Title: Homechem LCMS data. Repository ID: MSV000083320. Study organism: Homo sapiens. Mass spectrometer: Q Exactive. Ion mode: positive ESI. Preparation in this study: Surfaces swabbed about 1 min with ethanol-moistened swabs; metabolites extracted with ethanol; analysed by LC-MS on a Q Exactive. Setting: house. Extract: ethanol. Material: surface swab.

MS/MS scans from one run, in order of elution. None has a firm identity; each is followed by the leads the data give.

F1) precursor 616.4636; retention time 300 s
117.091   100 <C6H13O2+>
175.133   42 <C9H19O3+>
115.076   22 <C6H11O2+>
233.175   17 <C12H25O4+>
184.134   12 <C10H18NO2+>
89.060   11 <C4H9O2+>
99.081   11 <C6H11O+>
175.097   10 <C8H15O4+>
227.128   9 <C12H19O4+>
125.096   8 <C8H13O+>
Result: [M+NH4]+ of C30H62O11; best candidate, uncertain: PPG (10), CC(O)COC(C)COC(C)COC(C)COC(C)COC(C)COC(C)COC(C)COC(C)COC(C)CO.
Structure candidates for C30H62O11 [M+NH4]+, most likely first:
PPG (10), CC(O)COC(C)COC(C)COC(C)COC(C)COC(C)COC(C)COC(C)COC(C)COC(C)CO 0.67
CC(O)COC(C)COC(C)COC(C)COC(C)COCC(C)OCC(C)OCC(C)OCC(C)OCC(C)O 0.07
not listed 0.26

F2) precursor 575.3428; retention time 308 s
125.096   100 <C8H13O+>
189.112   82 <C9H17O4+>
227.128   72 <C12H19O4+>
97.101   69 <C7H13+>
387.238   40 <C20H35O7+>
369.228   36 <C20H33O6+>
539.322   23 <C29H47O9+ (loss of 2 H2O)>
107.086   22 <C8H11+>
415.233   20 <C21H35O8+>
171.102   19 <C9H15O3+>
Result: Best ion formula, uncertain: C29H51O11+.

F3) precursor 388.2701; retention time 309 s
93.070   100 <C7H9+>
91.054   35 <C7H7+>
111.081   20 <C7H11O+>
95.049   14 <C6H7O+>
81.070   7 <C6H9+>
83.086   5 <C6H11+>
353.233   4 <C20H33O5+ (loss of H2O + NH3)>
85.065   4 <C5H9O+>
97.101   4 <C7H13+>
125.096   4 <C8H13O+>
Result: Composition C20H38NO6+; not identified further. This scan alone may not settle the call.

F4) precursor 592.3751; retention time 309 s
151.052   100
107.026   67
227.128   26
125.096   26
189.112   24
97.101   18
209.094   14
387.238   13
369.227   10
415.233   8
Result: Best ion formula, uncertain: C26H58NO11S+. This scan alone may not settle the call.

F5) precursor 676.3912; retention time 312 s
227.128   100 <C12H19O4+>
125.096   35 <C8H13O+>
471.260   34 <C24H39O9+>
189.112   31 <C9H17O4+>
97.101   26 <C7H13+>
245.139   24 <C12H21O5+>
415.234   21 <C21H35O8+>
397.222   18 <C21H33O7+>
623.342   17
453.249   17 <C24H37O8+>
Result: Best ion formula, uncertain: C33H58NO13+. This ion alone may not settle the call.

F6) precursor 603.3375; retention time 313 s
227.128   100 <C12H19O4+>
125.096   74 <C8H13O+>
189.112   65 <C9H17O4+>
97.101   52 <C7H13+>
415.234   45 <C21H35O8+>
397.223   45 <C21H33O7+>
153.091   27 <C9H13O2+>
107.086   15 <C8H11+>
171.102   15 <C9H15O3+>
83.086   14 <C6H11+>
Result: Best ion formula, uncertain: C30H51O12+.

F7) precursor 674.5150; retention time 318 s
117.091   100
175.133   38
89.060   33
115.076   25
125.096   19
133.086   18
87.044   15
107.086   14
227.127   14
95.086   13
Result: Fragments with one fitting formula: 133.086 C6H13O3+, 125.096 C8H13O+, 117.091 C6H13O2+, 115.076 C6H11O2+, 107.086 C8H11+, 95.086 C7H11+, 89.060 C4H9O2+, 87.044 C4H7O2+. Commonly read as 133.086 (polyethylene glycol unit), 89.060 (polyethylene glycol unit), though other structures fit. Formula: undetermined. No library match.

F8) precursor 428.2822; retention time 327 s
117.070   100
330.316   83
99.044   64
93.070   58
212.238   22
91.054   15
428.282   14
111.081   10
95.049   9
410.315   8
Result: Fragments with one fitting formula: 117.070 C9H9+, 111.081 C7H11O+, 99.044 C5H7O2+, 95.049 C6H7O+, 93.070 C7H9+, 91.054 C7H7+. Commonly read as 91.054 (benzyl or tropylium), though other structures fit. Formula: undetermined. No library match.
